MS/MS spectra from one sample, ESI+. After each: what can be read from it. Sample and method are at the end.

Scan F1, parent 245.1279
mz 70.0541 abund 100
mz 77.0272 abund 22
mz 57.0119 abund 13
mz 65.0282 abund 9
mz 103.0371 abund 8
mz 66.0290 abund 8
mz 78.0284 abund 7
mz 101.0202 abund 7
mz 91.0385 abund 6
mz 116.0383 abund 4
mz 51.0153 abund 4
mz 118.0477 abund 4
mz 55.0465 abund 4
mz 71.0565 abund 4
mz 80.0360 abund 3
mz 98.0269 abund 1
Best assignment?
Composition C14H17N2O2+; not identified further. A better scan would help confirm this. Some main peaks are unassigned, so the spectrum may be mixed. RT = 1.2 min

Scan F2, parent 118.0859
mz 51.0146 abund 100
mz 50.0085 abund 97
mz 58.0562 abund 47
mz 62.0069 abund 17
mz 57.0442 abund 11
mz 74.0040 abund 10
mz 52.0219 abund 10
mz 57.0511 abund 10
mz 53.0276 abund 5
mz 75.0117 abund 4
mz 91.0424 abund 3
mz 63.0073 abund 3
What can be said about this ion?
Composition C5H12NO2+; not identified further. A better scan would help confirm this. Some main peaks are unassigned, so the spectrum may be mixed. RT = 1.2 min

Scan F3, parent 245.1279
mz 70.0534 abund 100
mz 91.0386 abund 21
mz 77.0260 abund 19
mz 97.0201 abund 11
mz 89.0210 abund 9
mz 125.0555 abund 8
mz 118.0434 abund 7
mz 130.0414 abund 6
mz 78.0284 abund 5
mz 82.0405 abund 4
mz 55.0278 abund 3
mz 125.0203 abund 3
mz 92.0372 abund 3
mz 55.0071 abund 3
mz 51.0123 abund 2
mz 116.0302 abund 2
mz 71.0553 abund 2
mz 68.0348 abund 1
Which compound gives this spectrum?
[M+H]+ of C14H16N2O2; a weak lead is cyclo(L-Phe-D-Pro), O=C1NC(Cc2ccccc2)C(=O)N2CCCC12 or something close to it. A better scan would help confirm this. (p = 0.66). RT = 1.2 min.
Candidates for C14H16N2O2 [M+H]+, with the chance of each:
  66% cyclo(L-Phe-D-Pro), O=C1NC(Cc2ccccc2)C(=O)N2CCCC12
  34% something else

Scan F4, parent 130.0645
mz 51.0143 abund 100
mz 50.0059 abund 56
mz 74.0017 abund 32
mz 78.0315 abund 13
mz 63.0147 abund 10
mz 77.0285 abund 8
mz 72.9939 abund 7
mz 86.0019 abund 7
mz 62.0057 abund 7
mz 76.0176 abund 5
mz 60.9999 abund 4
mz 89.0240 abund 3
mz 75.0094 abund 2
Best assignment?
Ion formula probably C9H8N+. Some main peaks are unassigned, so the spectrum may be mixed. RT = 1.2 min

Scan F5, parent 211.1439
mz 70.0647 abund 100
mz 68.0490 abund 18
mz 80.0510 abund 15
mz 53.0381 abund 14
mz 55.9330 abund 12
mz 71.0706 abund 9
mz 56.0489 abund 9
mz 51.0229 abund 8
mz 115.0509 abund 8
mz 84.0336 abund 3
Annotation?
[M+H]+ of C11H18N2O2; a weak lead is Cyclo(proline-leucine), CC(C)CC1NC(=O)C2CCCN2C1=O or something close to it. Likely class: Carboxylic acids and derivatives. (p = 0.56). RT = 1.2 min.
Annotated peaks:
  m/z 51.0229 C4H3+
  m/z 53.0381 C4H5+
  m/z 56.0489 C3H6N+
  m/z 68.0490 C4H6N+
  m/z 70.0647 C4H8N+
  m/z 115.0509 C4H7N2O2+
Candidates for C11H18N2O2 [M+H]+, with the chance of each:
  56% Cyclo(proline-leucine), CC(C)CC1NC(=O)C2CCCN2C1=O
  44% something else

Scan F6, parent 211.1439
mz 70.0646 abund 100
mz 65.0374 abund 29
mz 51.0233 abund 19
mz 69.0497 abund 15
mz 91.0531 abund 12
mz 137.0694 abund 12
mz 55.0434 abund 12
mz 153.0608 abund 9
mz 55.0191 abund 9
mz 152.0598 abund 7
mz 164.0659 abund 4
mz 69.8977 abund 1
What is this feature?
C11H19N2O2+; most likely C11H18N2O2 as [M+H]+. No structure assigned. (p = 0.90). RT = 1.2 min.
Annotated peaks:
  m/z 51.0233 C4H3+
  m/z 55.0191 C3H3O+
  m/z 65.0374 C5H5+
  m/z 70.0646 C4H8N+
  m/z 91.0531 C7H7+
  m/z 137.0694 C7H9N2O+
Candidates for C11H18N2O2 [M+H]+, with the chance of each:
  19% Cyclo(proline-leucine), CC(C)CC1NC(=O)C2CCCN2C1=O
  81% something else

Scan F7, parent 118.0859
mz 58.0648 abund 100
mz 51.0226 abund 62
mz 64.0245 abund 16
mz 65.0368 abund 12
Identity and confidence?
Ion formula probably C5H12NO2+. (p = 0.89). RT = 1.2 min.
Annotated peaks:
  m/z 51.0226 C4H3+
  m/z 58.0648 C3H8N+
  m/z 65.0368 C5H5+

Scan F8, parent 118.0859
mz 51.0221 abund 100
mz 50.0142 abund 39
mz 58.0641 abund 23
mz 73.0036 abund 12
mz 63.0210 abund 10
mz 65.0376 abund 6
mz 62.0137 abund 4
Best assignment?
Ion formula probably C5H12NO2+. Likely class: Carboxylic acids and derivatives. (p = 0.67). RT = 1.2 min.
Annotated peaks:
  m/z 51.0221 C4H3+
  m/z 58.0641 C3H8N+
  m/z 65.0376 C5H5+

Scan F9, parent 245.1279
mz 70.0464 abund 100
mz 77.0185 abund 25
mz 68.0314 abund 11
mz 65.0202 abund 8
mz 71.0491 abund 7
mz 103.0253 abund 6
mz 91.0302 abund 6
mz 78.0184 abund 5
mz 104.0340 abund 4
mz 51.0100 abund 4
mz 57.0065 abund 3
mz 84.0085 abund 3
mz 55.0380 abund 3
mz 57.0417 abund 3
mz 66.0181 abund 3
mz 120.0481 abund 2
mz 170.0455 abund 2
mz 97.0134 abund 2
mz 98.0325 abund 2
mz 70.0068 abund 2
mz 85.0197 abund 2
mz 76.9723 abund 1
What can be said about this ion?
Ion formula probably C14H17N2O2+. A better scan would help confirm this. Some main peaks are unassigned, so the spectrum may be mixed. RT = 1.3 min

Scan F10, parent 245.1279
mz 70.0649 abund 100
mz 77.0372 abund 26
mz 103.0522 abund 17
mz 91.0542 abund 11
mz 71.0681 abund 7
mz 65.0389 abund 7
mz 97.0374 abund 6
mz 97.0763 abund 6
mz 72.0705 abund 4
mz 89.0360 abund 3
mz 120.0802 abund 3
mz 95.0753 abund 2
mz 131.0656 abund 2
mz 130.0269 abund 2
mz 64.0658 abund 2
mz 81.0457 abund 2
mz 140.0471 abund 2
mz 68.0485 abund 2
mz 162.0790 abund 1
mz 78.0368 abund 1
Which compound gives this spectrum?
[M+H]+ of C14H16N2O2; a weak lead is cyclo(L-Phe-D-Pro), O=C1NC(Cc2ccccc2)C(=O)N2CCCC12 or something close to it. (p = 0.70). RT = 1.3 min.
Annotated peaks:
  m/z 65.0389 C5H5+
  m/z 70.0649 C4H8N+
  m/z 77.0372 C6H5+
  m/z 91.0542 C7H7+
  m/z 97.0763 C5H9N2+
Candidates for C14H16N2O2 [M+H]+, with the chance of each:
  70% cyclo(L-Phe-D-Pro), O=C1NC(Cc2ccccc2)C(=O)N2CCCC12
  30% something else

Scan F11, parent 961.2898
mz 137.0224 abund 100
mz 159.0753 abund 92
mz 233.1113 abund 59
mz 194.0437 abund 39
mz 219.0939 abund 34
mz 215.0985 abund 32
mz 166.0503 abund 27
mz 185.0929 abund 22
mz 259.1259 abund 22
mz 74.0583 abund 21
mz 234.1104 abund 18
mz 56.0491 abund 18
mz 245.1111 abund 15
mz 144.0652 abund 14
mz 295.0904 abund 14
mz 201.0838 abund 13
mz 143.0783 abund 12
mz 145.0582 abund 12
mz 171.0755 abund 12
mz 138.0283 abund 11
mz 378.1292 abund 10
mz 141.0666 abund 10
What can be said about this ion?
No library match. Formula: undetermined. Low-mass fragments fit 144.0652 C6H10NO3+, 74.0583 C3H8NO+, 56.0491 C3H6N+. RT = 1.3 min

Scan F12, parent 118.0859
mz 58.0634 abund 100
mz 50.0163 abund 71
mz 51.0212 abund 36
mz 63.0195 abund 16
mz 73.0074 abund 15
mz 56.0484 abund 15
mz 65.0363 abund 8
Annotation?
Ion formula probably C5H12NO2+. (p = 0.67). RT = 1.3 min.
Annotated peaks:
  m/z 51.0212 C4H3+
  m/z 56.0484 C3H6N+
  m/z 58.0634 C3H8N+

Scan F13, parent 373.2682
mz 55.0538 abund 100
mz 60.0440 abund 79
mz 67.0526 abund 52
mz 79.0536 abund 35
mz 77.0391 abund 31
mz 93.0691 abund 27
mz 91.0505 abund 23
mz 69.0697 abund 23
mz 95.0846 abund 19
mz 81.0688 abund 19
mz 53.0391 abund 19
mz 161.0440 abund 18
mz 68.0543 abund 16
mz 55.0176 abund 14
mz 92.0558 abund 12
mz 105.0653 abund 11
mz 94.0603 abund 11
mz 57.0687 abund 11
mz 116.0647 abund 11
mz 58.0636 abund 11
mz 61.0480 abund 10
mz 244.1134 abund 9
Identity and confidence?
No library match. Formula candidates: C19H37N2O5+ (score 0.50, explains 86%). Low-mass fragments fit 77.0391 C6H5+, 69.0697 C5H9+, 60.0440 C2H6NO+, 58.0636 C3H8N+, 57.0687 C4H9+, 55.0538 C4H7+, 55.0176 C3H3O+, 53.0391 C4H5+. RT = 1.3 min

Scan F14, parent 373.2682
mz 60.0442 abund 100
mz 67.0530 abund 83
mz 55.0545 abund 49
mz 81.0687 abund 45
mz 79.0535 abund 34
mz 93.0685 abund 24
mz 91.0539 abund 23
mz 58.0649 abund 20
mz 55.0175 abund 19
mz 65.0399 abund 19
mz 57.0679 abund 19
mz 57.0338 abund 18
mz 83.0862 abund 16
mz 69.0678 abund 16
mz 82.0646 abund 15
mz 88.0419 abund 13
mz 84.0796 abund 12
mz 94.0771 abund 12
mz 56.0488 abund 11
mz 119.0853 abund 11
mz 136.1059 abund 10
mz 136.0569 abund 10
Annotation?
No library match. Formula candidates: C19H37N2O5+ (score 0.41, explains 88%). Low-mass fragments fit 119.0853 C9H11+, 84.0796 C5H10N+, 83.0862 C6H11+, 65.0399 C5H5+, 60.0442 C2H6NO+, 58.0649 C3H8N+, 57.0338 C3H5O+, 56.0488 C3H6N+, 55.0545 C4H7+, 55.0175 C3H3O+. RT = 1.3 min

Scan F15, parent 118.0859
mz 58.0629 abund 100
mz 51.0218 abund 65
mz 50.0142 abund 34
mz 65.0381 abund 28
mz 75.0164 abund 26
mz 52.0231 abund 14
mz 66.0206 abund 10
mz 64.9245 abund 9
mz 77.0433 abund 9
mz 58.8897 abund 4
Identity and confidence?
Composition C5H12NO2+; not identified further. A better scan would help confirm this. Some main peaks are unassigned, so the spectrum may be mixed. RT = 1.3 min

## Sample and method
Organism or sample type: Antarctic bacteria
Acquired on: Agilent QTOF
Medium: CGA
Treatment: lipopolysaccharide (LPS)
Project: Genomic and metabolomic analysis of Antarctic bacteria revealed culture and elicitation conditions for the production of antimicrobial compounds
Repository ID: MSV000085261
